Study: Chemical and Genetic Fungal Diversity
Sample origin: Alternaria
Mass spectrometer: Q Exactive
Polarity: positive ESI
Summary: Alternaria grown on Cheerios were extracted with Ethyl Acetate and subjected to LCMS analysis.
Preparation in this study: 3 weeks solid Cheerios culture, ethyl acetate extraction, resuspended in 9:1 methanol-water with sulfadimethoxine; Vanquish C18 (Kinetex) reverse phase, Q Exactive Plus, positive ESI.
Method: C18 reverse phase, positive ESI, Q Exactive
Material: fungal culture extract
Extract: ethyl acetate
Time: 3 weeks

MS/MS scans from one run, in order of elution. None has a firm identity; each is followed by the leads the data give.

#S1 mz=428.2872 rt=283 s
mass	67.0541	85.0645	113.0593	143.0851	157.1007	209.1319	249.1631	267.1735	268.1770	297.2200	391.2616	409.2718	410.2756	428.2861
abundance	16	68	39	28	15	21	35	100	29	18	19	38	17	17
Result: Ion formula probably C27H39O4+. What was isolated is the M+1 isotope of that ion. (p = 0.83)

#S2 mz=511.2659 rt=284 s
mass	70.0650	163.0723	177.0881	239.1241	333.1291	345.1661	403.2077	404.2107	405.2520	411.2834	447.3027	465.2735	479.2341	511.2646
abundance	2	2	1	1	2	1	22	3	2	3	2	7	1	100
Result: Ion formula probably C28H40NaO7+. A better scan would help confirm this. (p = 0.84)

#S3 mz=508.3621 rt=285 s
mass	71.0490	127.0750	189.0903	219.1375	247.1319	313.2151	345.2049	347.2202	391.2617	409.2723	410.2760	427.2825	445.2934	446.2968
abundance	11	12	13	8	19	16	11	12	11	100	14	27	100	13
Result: Assigned ions: 445.2934 C27H41O5+, 427.2825 C27H39O4+, 409.2723 C27H37O3+, 247.1319 C15H19O3+. Likely formula C29H46O6 ([M+NH4]+, ion C29H50NO6+). (p = 0.78)

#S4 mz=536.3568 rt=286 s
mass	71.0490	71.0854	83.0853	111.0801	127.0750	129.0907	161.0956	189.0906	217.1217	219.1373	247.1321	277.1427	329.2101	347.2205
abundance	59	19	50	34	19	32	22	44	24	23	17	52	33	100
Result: Peaks explained: 347.2205 C21H31O4+, 277.1427 C16H21O4+, 189.0906 C12H13O2+, 111.0801 C7H11O+, 83.0853 C6H11+, 71.0490 C4H7O+. Ion formula probably C30H50NO7+. (p = 0.56)

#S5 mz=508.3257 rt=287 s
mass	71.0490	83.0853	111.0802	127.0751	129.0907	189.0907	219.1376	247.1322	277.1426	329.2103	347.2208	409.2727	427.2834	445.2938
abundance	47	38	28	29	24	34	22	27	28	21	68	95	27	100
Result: Fragment formulas: 445.2938 C27H41O5+, 409.2727 C27H37O3+. Likely formula C28H42O7 ([M+NH4]+, ion C28H46NO7+). (p = 0.82)

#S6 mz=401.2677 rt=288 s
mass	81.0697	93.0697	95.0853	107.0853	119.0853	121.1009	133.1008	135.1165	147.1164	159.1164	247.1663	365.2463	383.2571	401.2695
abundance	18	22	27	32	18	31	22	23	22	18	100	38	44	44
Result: Precursor loses H2O to 383.2571, 2 H2O to 365.2463. Peaks explained: 383.2571 C25H35O3+, 365.2463 C25H33O2+, 107.0853 C8H11+. Composition C25H37O4+; not identified further. (p = 1.00)

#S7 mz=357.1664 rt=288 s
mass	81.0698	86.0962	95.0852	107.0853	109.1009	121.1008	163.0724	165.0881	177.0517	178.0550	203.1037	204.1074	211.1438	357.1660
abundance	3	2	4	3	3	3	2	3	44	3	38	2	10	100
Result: Fragment formulas: 203.1037 C11H16NaO2+, 177.0517 C8H10NaO3+. Likely formula C19H26O5 ([M+Na]+, ion C19H26NaO5+). (p = 0.80)

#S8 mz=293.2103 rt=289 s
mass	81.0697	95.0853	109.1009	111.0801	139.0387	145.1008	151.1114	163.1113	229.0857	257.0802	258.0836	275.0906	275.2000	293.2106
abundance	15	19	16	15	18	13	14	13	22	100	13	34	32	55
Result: Precursor loses H2O to 275.2000. Peaks explained: 275.2000 C18H27O2+, 95.0853 C7H11+. Composition C18H29O3+; not identified further. (p = 0.98)

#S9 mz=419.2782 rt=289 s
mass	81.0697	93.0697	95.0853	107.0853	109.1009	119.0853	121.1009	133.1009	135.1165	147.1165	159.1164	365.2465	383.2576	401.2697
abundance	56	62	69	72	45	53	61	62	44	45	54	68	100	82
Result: Precursor loses 2 H2O to 383.2576, 3 H2O to 365.2465. Peaks explained: 383.2576 C25H35O3+, 107.0853 C8H11+, 95.0853 C7H11+. Likely formula C25H38O5 ([M+H]+, ion C25H39O5+). (p = 0.85)

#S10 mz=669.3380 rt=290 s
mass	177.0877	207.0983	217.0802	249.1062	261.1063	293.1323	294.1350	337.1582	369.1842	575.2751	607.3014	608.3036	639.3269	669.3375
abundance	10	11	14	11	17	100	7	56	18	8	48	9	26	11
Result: Precursor loses CH2O to 639.3269. Main product ions: 639.3269 C23H44N12NaO8+, 607.3014 C22H40N12NaO7+. Ion formula probably C24H46N12NaO9+. (p = 0.68).
Ranked candidates for C24H46N12O9 [M+Na]+: COCN(COC)c1nc(NCOCNc2nc(N(COC)COC)nc(N(COC)COC)n2)nc(N(COC)COC)n1 18%; not listed 82%

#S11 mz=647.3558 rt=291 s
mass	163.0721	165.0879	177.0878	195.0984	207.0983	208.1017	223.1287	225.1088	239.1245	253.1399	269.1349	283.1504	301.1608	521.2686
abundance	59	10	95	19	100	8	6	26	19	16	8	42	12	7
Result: Fragments: 207.0983 C8H11N6O+, 177.0878 C7H9N6+, 163.0721 C6H7N6+. Ion formula probably C24H47N12O9+. (p = 0.54).
Ranked candidates for C24H46N12O9 [M+H]+: COCN(COC)c1nc(NCOCNc2nc(N(COC)COC)nc(N(COC)COC)n2)nc(N(COC)COC)n1 33%; not listed 67%

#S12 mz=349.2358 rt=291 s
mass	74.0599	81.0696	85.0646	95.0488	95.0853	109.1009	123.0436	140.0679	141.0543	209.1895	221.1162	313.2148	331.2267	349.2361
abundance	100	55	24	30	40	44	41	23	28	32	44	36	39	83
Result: Precursor loses 2 H2O to 313.2148. Fragment formulas: 331.2267 C21H31O3+, 221.1162 C13H17O3+, 123.0436 C7H7O2+, 109.1009 C8H13+, 95.0853 C7H11+, 81.0696 C6H9+. Likely formula C21H32O4 ([M+H]+, ion C21H33O4+). (p = 0.78)

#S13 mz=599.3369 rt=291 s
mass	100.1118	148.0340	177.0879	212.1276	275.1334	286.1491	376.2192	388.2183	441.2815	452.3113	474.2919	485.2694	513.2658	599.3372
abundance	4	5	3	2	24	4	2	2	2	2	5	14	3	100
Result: Fragments with one fitting formula: 100.1118 C6H14N+. No confident formula. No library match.

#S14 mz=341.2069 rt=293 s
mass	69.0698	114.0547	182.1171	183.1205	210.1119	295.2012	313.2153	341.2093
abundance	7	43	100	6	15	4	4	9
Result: Ion formula probably C17H29N2O5+. A better scan would help confirm this. (p = 0.68)

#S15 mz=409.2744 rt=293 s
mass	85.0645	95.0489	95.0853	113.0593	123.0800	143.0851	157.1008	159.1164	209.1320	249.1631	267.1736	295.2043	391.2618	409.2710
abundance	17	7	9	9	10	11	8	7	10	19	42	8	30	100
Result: Ion formula probably C27H37O3+. (p = 0.55)
